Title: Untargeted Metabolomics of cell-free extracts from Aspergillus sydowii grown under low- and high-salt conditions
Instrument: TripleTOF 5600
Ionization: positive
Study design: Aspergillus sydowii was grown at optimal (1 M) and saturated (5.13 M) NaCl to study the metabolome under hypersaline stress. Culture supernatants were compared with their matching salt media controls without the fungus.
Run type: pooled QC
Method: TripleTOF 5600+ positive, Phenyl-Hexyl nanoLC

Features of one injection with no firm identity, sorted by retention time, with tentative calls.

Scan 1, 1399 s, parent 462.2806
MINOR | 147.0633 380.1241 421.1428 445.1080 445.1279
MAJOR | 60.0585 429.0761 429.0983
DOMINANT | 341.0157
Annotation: Reads as siloxane background ion. This scan alone may not settle the call.

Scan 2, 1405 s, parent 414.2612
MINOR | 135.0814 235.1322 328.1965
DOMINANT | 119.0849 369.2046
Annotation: Mass differences fit C2H7N to 369.2046. Fragments with one fitting formula: 135.0814 C9H11O+.

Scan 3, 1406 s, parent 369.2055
MINOR | 281.0450
DOMINANT | 119.0844 [C9H11+]
Annotation: Tentative composition C23H29O4+.

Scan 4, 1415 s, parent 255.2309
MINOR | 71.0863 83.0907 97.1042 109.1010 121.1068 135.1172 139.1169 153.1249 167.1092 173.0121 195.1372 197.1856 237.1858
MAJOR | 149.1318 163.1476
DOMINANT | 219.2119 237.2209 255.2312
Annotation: The ion is C16H31O2+.

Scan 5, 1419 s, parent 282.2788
TRACE | 83.0870 97.1005 [C7H13+] 111.0806 [C7H11O+] 111.1172 [C8H15+] 121.1037 125.1001 135.1148 149.1324 [C11H17+] 151.0281 151.1487 [C11H19+] 153.1268 [C10H17O+] 156.1381 [C9H18NO+] 163.1490 205.1920 212.2044
MINOR | 247.2381 265.2535 [C18H33O+ (loss of NH3)]
DOMINANT | 282.2778 [C18H36NO+ (precursor)]
Annotation: The ion is C18H36NO+. This scan alone may not settle the call.

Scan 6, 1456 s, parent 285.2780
TRACE | 85.1007 [C6H13+] 159.1421 173.1522 [C10H21O2+] 239.0853 239.1525 243.8827 267.1993
MINOR | 57.0728 71.0876 267.2222
MAJOR | 285.2812 [C18H37O2+ (precursor)]
DOMINANT | 257.2475 [C16H33O2+ (loss of C2H4)]
Annotation: Tentatively ethyl hexadecanoate, CCCCCCCCCCCCCCCC(=O)OCC or a related isomer (C18H36O2, [M+H]+). Likely class: Fatty Acyls.
Chance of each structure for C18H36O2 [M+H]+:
- ethyl hexadecanoate, CCCCCCCCCCCCCCCC(=O)OCC 61%
- other 39%

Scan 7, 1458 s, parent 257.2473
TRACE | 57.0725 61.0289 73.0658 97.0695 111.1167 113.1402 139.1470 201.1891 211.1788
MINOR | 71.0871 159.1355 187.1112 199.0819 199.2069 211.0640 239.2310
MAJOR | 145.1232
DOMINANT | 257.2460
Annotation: C16H33O2+; most likely C16H32O2 as [M+H]+. No structure assigned.

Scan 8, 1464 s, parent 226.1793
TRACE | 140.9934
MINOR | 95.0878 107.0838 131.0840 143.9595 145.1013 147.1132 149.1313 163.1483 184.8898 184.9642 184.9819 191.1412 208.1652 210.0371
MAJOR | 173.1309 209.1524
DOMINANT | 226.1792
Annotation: The ion is C13H24NO2+. This scan alone may not settle the call.
